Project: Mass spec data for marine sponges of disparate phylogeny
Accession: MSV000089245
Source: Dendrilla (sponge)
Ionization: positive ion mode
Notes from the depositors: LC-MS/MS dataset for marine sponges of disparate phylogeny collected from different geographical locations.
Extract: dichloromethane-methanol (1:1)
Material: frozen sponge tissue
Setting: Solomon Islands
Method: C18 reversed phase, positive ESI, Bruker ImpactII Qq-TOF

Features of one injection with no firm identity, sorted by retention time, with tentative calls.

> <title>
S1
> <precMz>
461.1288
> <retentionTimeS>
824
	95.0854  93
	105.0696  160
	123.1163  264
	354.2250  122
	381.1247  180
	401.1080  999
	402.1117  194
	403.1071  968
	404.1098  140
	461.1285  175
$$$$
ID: The ion is C22H31BrNaO4+. Another ion of the same compound would help confirm this. Much of the strong signal is not assigned to this ion.

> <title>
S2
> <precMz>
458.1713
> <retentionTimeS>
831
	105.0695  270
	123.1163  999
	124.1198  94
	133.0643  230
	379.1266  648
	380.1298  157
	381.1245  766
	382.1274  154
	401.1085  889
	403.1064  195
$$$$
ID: By mass alone: 123.1163 C9H15+, 105.0695 C8H9+.

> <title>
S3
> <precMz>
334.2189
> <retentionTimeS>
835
	85.1006  33 C6H13+
	97.0103  24 C5H5S+
	124.0212  122 C6H6NS+
	125.0287  69 C6H7NS+•
	126.0358  24
	138.0367  77 C7H8NS+
	166.0672  22 C9H12NS+
	206.0999  46 C12H16NS+
	222.1305  22 C13H20NS+
	334.2193  999 C20H32NOS+ (precursor)
$$$$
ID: Ion formula probably C20H32NOS+.

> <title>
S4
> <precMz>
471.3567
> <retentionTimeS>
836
	93.0694  63 C7H9+
	95.0851  50 C7H11+
	107.0853  48 C8H11+
	121.1005  48 C9H13+
	134.0960  769 C9H12N+
	135.0995  75
	180.1015  756 C10H14NO2+
	181.1048  86
	426.3002  999 C27H40NO3+
	427.3033  286
$$$$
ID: Ion formula probably C29H47N2O3+.

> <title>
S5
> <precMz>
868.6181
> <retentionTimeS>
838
	134.0959  189 C9H12N+
	135.0995  18
	180.1012  571 C10H14NO2+
	181.1046  61
	247.2051  18
	426.2997  999 C27H40NO3+
	427.3031  287
	428.3066  44
	448.2818  352 C29H38NO3+
	449.2852  93
$$$$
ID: Ion C54H82N3O6+, likely [2M+NH4]+ of C27H39NO3; structure open. Another ion of the same compound would help confirm this.

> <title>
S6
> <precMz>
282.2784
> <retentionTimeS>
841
	83.0851  60 C6H11+
	95.0851  62 C7H11+
	97.1009  87 C7H13+
	100.0750  67 C5H10NO+
	121.1006  57 C9H13+
	128.1072  51 C7H14NO+
	149.1320  56 C11H17+
	247.2418  140 C18H31+
	265.2518  182 C18H33O+
	282.2787  999 C18H36NO+ (precursor)
$$$$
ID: A weak lead: FA 18:1 amide, C18H35NO, [M+H]+.

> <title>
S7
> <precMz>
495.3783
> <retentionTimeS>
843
	95.0852  124 C7H11+
	107.0850  76 C8H11+
	109.1008  104 C8H13+
	121.1007  93 C9H13+
	163.1476  78 C12H19+
	247.2414  96 C18H31+
	390.2998  430 C24H40NO3+
	391.3037  105
	450.3207  999 C26H44NO5+
	451.3240  295
$$$$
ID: Ion formula probably C28H51N2O5+.

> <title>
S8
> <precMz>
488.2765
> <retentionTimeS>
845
	81.0695  68 C6H9+
	121.1005  71 C9H13+
	123.1167  135 C9H15+
	134.0958  447 C9H12N+
	180.1016  436 C10H14NO2+
	191.1792  117 C14H23+
	381.1250  141
	426.3003  570
	427.3034  173
	488.2774  999 C26H43KNO5+ (precursor)
$$$$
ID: The ion is C26H43KNO5+. Another ion of the same compound would help confirm this.

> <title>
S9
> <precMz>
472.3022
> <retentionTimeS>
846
	95.0854  12 C7H11+
	134.0959  108 C9H12N+
	180.1013  109 C10H14NO2+
	181.1045  12
	315.2286  18 C19H32NaO2+
	412.2817  214 C24H39NNaO3+
	413.2851  52
	426.2994  175
	427.3031  51
	472.3026  999 C26H43NNaO5+ (precursor)
$$$$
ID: Ion C26H43NNaO5+, likely [M+Na]+ of C26H43NO5; structure open. A better scan would help confirm this.

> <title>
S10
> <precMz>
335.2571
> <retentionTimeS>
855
	95.0851  106 C7H11+
	107.0853  74 C8H11+
	109.0646  332 C7H9O+
	165.1264  94 C11H17O+
	185.1322  134
	255.2105  110 C19H27+
	279.1956  75 C17H27O3+
	301.2164  111 C20H29O2+
	333.2438  122
	335.2580  999 C21H35O3+ (precursor)
$$$$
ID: Ion formula probably C21H35O3+.
Structure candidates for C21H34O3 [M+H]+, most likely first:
14% Plakortone B, CCC=CC(CC)CC(C)=CC1(CC)CC2(CC)OC(=O)CC2O1
12% CC=CCC(CC)CC(C)=CC1(CC)CC2(CC)OC(=O)CC2O1
74% something else

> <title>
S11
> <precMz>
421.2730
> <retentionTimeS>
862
	105.0698  115 C8H9+
	107.0488  999 C7H7O+
	119.0852  124 C9H11+
	133.0641  122 C9H9O+
	133.1006  121 C10H13+
	145.1004  149 C11H13+
	185.1324  103 C14H17+
	187.1475  118 C14H19+
	361.2526  345 C26H33O+
	421.2739  111 C28H37O3+ (precursor)
$$$$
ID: Ion formula probably C28H37O3+.

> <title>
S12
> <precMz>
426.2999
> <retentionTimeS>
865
	93.0693  122 C7H9+
	95.0856  98 C7H11+
	107.0849  92 C8H11+
	121.1006  81 C9H13+
	134.0959  950 C9H12N+
	135.0996  103
	135.1158  85 C10H15+
	180.1017  999 C10H14NO2+
	181.1054  108
	426.3010  378 C27H40NO3+ (precursor)
$$$$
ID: Ion C27H40NO3+, likely [M+H]+ of C27H39NO3; structure open.
Structure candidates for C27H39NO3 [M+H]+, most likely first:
44% Spongidepsin, C#CCCCC1CC(C)CCC(C)CC(C)C(=O)N(C)C(Cc2ccccc2)C(=O)O1
56% something else

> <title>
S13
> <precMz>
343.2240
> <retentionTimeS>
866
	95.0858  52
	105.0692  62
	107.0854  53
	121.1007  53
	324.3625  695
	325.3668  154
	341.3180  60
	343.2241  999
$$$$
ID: The ion is C20H32NaO3+. A better scan would help confirm this.

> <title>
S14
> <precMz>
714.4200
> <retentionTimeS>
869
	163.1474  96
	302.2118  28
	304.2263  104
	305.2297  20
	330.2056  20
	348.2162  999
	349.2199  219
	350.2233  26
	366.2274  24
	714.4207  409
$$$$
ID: Formula candidates: C40H60NO10+ 0.57. If right, neutral C40H59NO10, [M+H]+. Assuming C40H60NO10+: assigned ions: 348.2162 C20H30NO4+, 304.2263 C19H30NO2+, 163.1474 C12H19+.

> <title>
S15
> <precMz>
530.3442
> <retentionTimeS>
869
	107.0488  41 C7H7O+
	356.2191  49 C20H31NNaO3+
	373.2715  54
	438.2982  129
	439.3000  40
	470.3242  135
	515.2433  102
	527.2971  68
	528.3004  37
	530.3445  999
$$$$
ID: Ion C29H49NNaO6+, likely [M+Na]+ of C29H49NO6; structure open.

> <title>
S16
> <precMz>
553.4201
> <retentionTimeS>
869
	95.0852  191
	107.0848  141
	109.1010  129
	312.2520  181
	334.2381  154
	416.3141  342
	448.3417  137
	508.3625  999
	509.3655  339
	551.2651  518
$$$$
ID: Losses from the precursor: C2H7N to 508.3625. By mass alone: 109.1010 C8H13+, 107.0848 C8H11+, 95.0852 C7H11+.

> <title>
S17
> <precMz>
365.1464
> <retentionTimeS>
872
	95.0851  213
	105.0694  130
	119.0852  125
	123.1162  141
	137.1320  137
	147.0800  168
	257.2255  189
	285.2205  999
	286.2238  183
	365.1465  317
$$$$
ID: By mass alone: 137.1320 C10H17+, 123.1162 C9H15+, 119.0852 C9H11+, 105.0694 C8H9+, 95.0851 C7H11+.

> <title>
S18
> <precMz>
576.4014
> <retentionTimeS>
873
	81.0696  50 C6H9+
	95.0851  114 C7H11+
	109.1004  68 C8H13+
	129.0545  113 C6H9O3+
	133.1004  63 C10H13+
	156.0414  88 C3H11NO4P+
	329.3203  59 C24H41+
	421.3670  999 C27H49O3+
	422.3712  300
	576.4031  258 C30H59NO7P+ (precursor)
$$$$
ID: Ion formula probably C30H59NO7P+.

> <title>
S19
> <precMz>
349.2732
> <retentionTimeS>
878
	95.0849  231 C7H11+
	105.0699  193 C8H9+
	107.0852  169 C8H11+
	123.0798  338 C8H11O+
	123.1162  162 C9H15+
	179.1424  258 C12H19O+
	191.1430  246 C13H19O+
	287.2356  216 C20H31O+
	347.2571  783
	349.2732  999 C22H37O3+ (precursor)
$$$$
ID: Ion C22H37O3+, likely [M+H]+ of C22H36O3; structure open.

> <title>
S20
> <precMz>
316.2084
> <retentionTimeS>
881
	81.0697  50 C6H9+
	107.0852  123 C8H11+
	121.1008  45 C9H13+
	124.0211  115 C6H6NS+
	125.0285  74 C6H7NS+•
	126.0367  63 C6H8NS+
	138.0368  240 C7H8NS+
	166.0681  72 C9H12NS+
	232.1153  214 C14H18NS+
	316.2091  999 C20H30NS+ (precursor)
$$$$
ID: Ion formula probably C20H30NS+.

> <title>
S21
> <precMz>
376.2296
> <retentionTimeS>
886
	107.0850  151 C8H11+
	121.1006  59 C9H13+
	124.0210  101 C6H6NS+
	126.0365  77 C6H8NS+
	138.0366  264 C7H8NS+
	166.0679  87 C9H12NS+
	192.0836  52 C11H14NS+
	232.1148  228 C14H18NS+
	316.2088  999 C20H30NS+
	317.2119  216
$$$$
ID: Ion C22H34NO2S+, likely [M+H]+ of C22H33NO2S; structure open.

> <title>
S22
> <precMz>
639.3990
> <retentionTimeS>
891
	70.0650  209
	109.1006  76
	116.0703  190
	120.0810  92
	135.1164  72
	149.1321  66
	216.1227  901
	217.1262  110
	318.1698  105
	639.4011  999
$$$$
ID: By mass alone: 149.1321 C11H17+, 135.1164 C10H15+, 120.0810 C8H10N+, 116.0703 C5H10NO2+, 109.1006 C8H13+, 70.0650 C4H8N+. Commonly read as 70.0650 (proline immonium), though other structures fit.

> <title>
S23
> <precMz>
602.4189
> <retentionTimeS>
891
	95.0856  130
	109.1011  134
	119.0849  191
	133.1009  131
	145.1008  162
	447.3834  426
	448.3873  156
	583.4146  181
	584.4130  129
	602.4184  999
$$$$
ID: By mass alone: 145.1008 C11H13+, 133.1009 C10H13+, 119.0849 C9H11+, 109.1011 C8H13+, 95.0856 C7H11+.

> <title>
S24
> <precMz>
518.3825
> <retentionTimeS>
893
	69.0692  70 C5H9+
	83.0853  51 C6H11+
	109.0998  49 C8H13+
	125.1318  76 C9H17+
	191.1058  46 C12H15O2+
	315.2310  999 C21H31O2+
	316.2347  220
	397.3091  79 C27H41O2+
	473.3253  92 C29H45O5+
	518.3827  116 C31H52NO5+ (precursor)
$$$$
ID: Ion formula probably C31H52NO5+.

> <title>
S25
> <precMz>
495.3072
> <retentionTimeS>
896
	95.0856  56 C7H11+
	109.1012  56 C8H13+
	123.1166  48 C9H15+
	355.2255  133 C23H31O3+
	450.3204  64
	493.3301  55
	495.3080  999 C29H44NaO5+ (precursor)
$$$$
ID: Ion formula probably C29H44NaO5+. A better scan would help confirm this.

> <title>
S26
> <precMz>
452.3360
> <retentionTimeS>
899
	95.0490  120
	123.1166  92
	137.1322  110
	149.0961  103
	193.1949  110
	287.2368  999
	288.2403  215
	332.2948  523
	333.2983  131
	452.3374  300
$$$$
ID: Formula candidates: C26H46NO5+ 0.86. Assuming C26H46NO5+: main product ions: 332.2948 C22H38NO+, 287.2368 C20H31O+, 193.1949 C14H25+, 149.0961 C10H13O+, 137.1322 C10H17+, 123.1166 C9H15+, 95.0490 C6H7O+.

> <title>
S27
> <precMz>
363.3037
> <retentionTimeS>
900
	69.0697  66 C5H9+
	93.0700  68 C7H9+
	95.0847  77 C7H11+
	107.0847  84 C8H11+
	109.1006  117 C8H13+
	149.1319  97 C11H17+
	157.1006  482 C12H13+
	159.1168  215 C12H15+
	285.2226  91
	363.3043  999 C27H39+ (precursor)
$$$$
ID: Ion formula probably C27H39+. A better scan would help confirm this.
Structure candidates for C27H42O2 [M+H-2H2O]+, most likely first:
15% CC(C)=CCCC(C)C1CCC2C3=CC=C4CC(O)CC(O)C4(C)C3CCC21C
5% CC(C)=CCCC(C)C1CCC2C(C=CC3=C(C)C(O)CC(O)C3)=CCCC21C
80% something else

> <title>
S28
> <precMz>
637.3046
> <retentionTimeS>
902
	147.1163  138 C11H15+
	216.1222  138
	239.0462  72 C11H12O4P+
	337.0231  503 C11H15O8P2+
	393.0862  369 C15H23O8P2+
	469.1151  75 C21H27O8P2+
	525.1796  181 C25H35O8P2+
	581.2421  276 C29H43O8P2+
	582.2479  97
	637.3047  999 C33H51O8P2+ (precursor)
$$$$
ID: Ion formula probably C33H51O8P2+.
Structure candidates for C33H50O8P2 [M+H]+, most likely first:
47% CC(C)(C)c1ccc(OP2(=O)OCC3(CO2)COP(=O)(Oc2ccc(C(C)(C)C)cc2C(C)(C)C)OC3)c(C(C)(C)C)c1
53% something else

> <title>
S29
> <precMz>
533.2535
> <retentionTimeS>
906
	471.2544  28 C32H31N4+
	487.2490  39 C32H31N4O+
	500.2210  106 C32H28N4O2+•
	501.2258  50
	505.2598  59 C32H33N4O2+
	515.2446  545 C33H31N4O2+
	516.2477  201
	517.2507  37
	531.2391  46
	533.2548  999 C33H33N4O3+ (precursor)
$$$$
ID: Ion formula probably C33H33N4O3+.

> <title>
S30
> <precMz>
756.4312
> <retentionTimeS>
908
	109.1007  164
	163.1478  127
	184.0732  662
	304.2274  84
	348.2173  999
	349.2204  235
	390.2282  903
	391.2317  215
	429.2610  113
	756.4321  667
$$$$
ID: By mass alone: 163.1478 C12H19+, 109.1007 C8H13+. Formula candidates: C42H62NO11+ 0.42.
